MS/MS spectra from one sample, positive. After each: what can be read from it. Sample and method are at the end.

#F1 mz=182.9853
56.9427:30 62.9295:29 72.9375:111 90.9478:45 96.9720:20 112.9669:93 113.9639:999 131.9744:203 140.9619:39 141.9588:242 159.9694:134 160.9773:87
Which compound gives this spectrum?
Reads as inorganic or metal-containing ion. Elutes at 5.0 min.

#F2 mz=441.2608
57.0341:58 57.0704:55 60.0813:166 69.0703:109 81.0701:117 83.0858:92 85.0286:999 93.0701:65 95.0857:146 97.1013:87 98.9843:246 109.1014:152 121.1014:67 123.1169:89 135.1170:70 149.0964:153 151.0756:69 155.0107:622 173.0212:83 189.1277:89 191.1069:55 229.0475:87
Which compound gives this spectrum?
A weak lead: LPG O-14:1, C20H41O8P, [M+H]+. This scan alone may not settle the call. Elutes at 5.0 min.

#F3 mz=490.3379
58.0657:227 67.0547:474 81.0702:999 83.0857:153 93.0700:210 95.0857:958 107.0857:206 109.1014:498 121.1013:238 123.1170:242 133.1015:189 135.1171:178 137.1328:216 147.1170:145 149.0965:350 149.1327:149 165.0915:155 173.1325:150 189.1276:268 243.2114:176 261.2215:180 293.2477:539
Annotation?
Tentative composition C25H48NO8+. This scan alone may not settle the call. Elutes at 5.0 min.

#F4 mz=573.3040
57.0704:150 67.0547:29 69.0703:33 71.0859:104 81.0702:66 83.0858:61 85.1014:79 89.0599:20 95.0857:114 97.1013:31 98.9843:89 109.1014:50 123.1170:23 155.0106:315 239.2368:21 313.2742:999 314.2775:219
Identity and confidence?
Fragments: 313.2742 C19H37O3+, 155.0106 C3H8O5P+, 57.0704 C4H9+. Likely the lipid LPI 16:0 (C25H49O12P, [M+H]+). Elutes at 5.0 min.

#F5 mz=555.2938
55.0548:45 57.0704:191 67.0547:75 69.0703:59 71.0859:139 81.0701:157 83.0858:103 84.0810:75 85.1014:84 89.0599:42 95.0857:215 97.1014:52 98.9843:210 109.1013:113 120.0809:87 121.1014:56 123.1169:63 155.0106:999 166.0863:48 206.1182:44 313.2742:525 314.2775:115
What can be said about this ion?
Assigned ions: 313.2742 C19H37O3+, 155.0106 C3H8O5P+, 95.0857 C7H11+. Likely the lipid LPI 16:0 (C25H49O12P, [M+H-H2O]+). Elutes at 5.0 min.

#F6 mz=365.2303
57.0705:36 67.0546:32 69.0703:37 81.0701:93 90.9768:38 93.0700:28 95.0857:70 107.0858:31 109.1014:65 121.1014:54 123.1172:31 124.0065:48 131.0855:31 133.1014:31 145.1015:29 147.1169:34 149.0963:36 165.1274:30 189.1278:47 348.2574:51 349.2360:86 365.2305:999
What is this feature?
Tentative composition C19H34NaO5+. This scan alone may not settle the call. Elutes at 5.0 min.

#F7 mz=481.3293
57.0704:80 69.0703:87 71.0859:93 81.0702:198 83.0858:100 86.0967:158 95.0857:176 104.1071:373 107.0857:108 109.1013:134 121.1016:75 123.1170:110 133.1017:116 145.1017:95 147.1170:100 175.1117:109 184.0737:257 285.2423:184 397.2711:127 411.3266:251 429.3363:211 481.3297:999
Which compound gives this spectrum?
Low-mass fragments fit 133.1017 C10H13+, 123.1170 C9H15+, 109.1013 C8H13+, 107.0857 C8H11+, 104.1071 C5H14NO+, 95.0857 C7H11+, 86.0967 C5H12N+, 81.0702 C6H9+. Elutes at 5.1 min.

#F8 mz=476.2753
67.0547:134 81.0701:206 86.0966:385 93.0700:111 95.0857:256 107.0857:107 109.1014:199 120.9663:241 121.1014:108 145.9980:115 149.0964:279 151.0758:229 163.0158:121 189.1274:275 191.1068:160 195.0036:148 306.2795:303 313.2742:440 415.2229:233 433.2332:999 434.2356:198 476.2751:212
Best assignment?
Fragment formulas: 433.2332 C19H39NaO7P+, 313.2742 C19H37O3+, 306.2795 C20H36NO+, 86.0966 C5H12N+. Likely the lipid LPE 16:0 (C21H44NO7P, [M+Na]+). Elutes at 5.1 min.

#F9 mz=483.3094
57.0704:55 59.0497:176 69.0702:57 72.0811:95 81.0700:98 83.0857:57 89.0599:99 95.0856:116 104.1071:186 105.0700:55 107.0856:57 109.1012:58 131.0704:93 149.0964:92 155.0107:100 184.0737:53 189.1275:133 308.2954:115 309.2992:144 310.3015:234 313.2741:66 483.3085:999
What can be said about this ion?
Low-mass fragments fit 149.0964 C10H13O+, 131.0704 C6H11O3+, 104.1071 C5H14NO+, 95.0856 C7H11+, 89.0599 C4H9O2+, 81.0700 C6H9+, 72.0811 C4H10N+, 59.0497 C3H7O+. Elutes at 5.1 min.

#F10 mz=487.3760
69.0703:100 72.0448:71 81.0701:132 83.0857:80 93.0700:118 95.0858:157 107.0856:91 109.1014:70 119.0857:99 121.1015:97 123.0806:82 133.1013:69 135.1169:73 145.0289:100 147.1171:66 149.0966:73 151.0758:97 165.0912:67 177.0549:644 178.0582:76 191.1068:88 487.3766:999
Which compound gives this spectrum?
Low-mass fragments fit 151.0758 C9H11O2+, 123.0806 C8H11O+, 119.0857 C9H11+, 107.0856 C8H11+, 95.0858 C7H11+, 93.0700 C7H9+, 81.0701 C6H9+, 69.0703 C5H9+. Elutes at 5.1 min.

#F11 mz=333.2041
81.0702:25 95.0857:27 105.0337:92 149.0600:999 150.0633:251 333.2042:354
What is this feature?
Tentative composition C18H30NaO4+. The call may need more than this one scan. Elutes at 5.2 min.

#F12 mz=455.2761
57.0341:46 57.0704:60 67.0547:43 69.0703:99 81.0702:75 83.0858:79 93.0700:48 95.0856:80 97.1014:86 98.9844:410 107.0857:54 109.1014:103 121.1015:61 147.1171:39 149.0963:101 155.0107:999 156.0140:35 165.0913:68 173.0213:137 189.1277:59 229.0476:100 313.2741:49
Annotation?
Main product ions: 155.0107 C3H8O5P+, 98.9844 H4O4P+. A weak lead: LPG O-15:1, C21H43O8P, [M+H]+. Elutes at 5.2 min.

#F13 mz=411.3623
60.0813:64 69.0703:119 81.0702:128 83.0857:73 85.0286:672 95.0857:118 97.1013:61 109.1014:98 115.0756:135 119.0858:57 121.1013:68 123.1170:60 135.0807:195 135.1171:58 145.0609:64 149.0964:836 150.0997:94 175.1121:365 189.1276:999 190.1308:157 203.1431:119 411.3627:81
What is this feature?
Peaks explained: 189.1276 C13H17O+, 175.1121 C12H15O+, 149.0964 C10H13O+, 135.0807 C9H11O+. Tentatively CC(C)=CCCC(C)CCCC(C)=CCCC1(C)CCc2cc(C)c(C)c(C)c2O1 or a related isomer (C29H46O, [M+H]+). Elutes at 5.2 min.
Chance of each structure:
- CC(C)=CCCC(C)CCCC(C)=CCCC1(C)CCc2cc(C)c(C)c(C)c2O1 as [M+H]+ 0.09
- CC(C)=CCCC(C)CCCC(C)CCCC1(C)CCc2c(C)c(O)c(C)c(C)c2O1 as [M+H-H2O]+ 0.06
- CC(C)=CCCC(C)CCCC(C)=CCCC1(C)CCc2c(C)cc(C)c(C)c2O1 as [M+H]+ (in silico) 0.03
- something else 0.82

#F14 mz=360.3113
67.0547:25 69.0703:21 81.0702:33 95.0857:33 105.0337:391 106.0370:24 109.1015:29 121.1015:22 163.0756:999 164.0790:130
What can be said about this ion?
The ion is C20H42NO4+. Another ion of the same compound would help confirm this. Elutes at 5.2 min.

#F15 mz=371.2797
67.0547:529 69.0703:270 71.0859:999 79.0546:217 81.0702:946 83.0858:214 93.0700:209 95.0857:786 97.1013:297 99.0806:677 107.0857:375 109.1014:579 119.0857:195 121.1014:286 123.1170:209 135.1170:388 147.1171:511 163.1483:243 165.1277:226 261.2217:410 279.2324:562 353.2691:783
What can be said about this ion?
Precursor loses H2O to 353.2691. Main product ions: 81.0702 C6H9+, 71.0859 C5H11+. Ion C21H39O5+, likely [M+H]+ of C21H38O5; structure open. Elutes at 5.2 min.

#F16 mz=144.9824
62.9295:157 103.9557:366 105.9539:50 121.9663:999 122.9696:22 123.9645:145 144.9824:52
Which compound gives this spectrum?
Reads as inorganic or metal-containing ion. Elutes at 5.2 min.

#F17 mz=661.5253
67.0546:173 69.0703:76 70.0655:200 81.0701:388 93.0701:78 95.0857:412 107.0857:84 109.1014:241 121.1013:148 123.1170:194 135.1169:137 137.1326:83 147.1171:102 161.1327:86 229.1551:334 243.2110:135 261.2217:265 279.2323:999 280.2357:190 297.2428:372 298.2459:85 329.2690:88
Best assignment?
Low-mass fragments fit 147.1171 C11H15+, 135.1169 C10H15+, 123.1170 C9H15+, 109.1014 C8H13+, 95.0857 C7H11+, 81.0701 C6H9+, 70.0655 C4H8N+, 67.0546 C5H7+. Elutes at 5.2 min.

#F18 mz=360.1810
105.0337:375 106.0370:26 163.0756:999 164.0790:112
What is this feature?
Fragment formulas: 163.0756 C10H11O2+, 105.0337 C7H5O+. [M+NH4]+ of C20H22O5; best candidate, uncertain: Di(propylene glycol) dibenzoate, CC(COCC(C)OC(=O)c1ccccc1)OC(=O)c1ccccc1. Elutes at 5.3 min.
Chance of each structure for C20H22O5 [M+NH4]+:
- Di(propylene glycol) dibenzoate, CC(COCC(C)OC(=O)c1ccccc1)OC(=O)c1ccccc1 0.63
- 2-(2-benzoyloxypropoxy)propyl benzoate, CC(COC(=O)c1ccccc1)OCC(C)OC(=O)c1ccccc1 0.14
- 2-(1-benzoyloxypropan-2-yloxy)propyl benzoate, CC(COC(=O)c1ccccc1)OC(C)COC(=O)c1ccccc1 0.06
- 3-(3-benzoyloxypropoxy)propyl benzoate, O=C(OCCCOCCCOC(=O)c1ccccc1)c1ccccc1 0.04
- something else 0.13

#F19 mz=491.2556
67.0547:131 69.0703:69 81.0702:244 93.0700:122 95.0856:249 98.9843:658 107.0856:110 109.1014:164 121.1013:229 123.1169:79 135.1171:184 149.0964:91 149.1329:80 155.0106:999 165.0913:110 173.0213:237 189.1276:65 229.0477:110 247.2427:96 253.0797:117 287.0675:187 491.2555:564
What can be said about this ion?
Ion C24H40N2NaO5S+, likely [M+Na]+ of C24H40N2O5S; structure open. Another ion of the same compound would help confirm this. Elutes at 5.3 min.

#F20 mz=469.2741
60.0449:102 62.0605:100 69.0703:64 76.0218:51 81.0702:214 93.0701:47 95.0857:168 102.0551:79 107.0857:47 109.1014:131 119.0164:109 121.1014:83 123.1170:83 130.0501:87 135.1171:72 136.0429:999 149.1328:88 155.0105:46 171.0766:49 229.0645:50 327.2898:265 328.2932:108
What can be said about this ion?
Assigned ions: 327.2898 C20H39O3+, 136.0429 C4H10NO2S+. Ion C24H41N2O5S+, likely [M+H]+ of C24H40N2O5S; structure open. Elutes at 5.3 min.
Chance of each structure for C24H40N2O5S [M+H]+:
- COC(=O)C(CSCC=C(C)CCC=C(C)CCC=C(C)C)NC(=O)C(CO)NC(C)=O (in silico) 0.17
- something else 0.83

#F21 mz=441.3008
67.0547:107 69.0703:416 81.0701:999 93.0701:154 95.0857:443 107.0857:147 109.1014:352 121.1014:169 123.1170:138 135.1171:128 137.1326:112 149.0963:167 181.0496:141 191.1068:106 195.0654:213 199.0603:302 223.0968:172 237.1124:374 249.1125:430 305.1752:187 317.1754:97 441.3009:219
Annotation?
Ion C28H41O4+, likely [M+H]+ of C28H40O4; structure open. Elutes at 5.3 min.
Chance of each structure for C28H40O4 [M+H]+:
- CC(C)=CCCC(C)=CCC1(CC=C(C)C)C(=O)C(CC=C(C)C)=C(O)C(C(=O)O)=C1C 0.05
- CC(=O)C1=C(O)C2(CC=C(C)C)CC(CC=C(C)C)C(C)(C)C(CC=C(C)C)(C1=O)C2=O 0.04
- CC(C)=CCC(=O)C1=C(O)C2(C)CC(CC=C(C)C)C(C)(C)C(CC=C(C)C)(C1=O)C2=O 0.04
- CC(=O)c1c(O)cc(OCC=C(C)CCC=C(C)C)c(CC=C(C)CCC=C(C)C)c1O 0.03
- something else 0.84

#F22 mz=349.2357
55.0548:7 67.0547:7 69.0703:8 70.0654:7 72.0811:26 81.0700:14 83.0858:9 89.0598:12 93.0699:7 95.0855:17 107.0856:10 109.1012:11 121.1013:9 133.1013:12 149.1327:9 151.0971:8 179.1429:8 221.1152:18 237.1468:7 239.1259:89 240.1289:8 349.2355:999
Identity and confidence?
Ion C19H34NaO4+, likely [M+Na]+ of C19H34O4; structure open. Another ion of the same compound would help confirm this. Elutes at 5.3 min.

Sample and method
Organism: Mus musculus
Acquired on: Q Exactive
Preparation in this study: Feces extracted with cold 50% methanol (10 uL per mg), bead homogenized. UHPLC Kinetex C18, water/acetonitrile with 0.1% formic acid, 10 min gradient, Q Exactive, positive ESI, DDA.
Material: feces
Method: C18 positive mode DDA Q Exactive
Title: Maternal Infant Mouse Antibiotics
Tags: antibiotics, milk
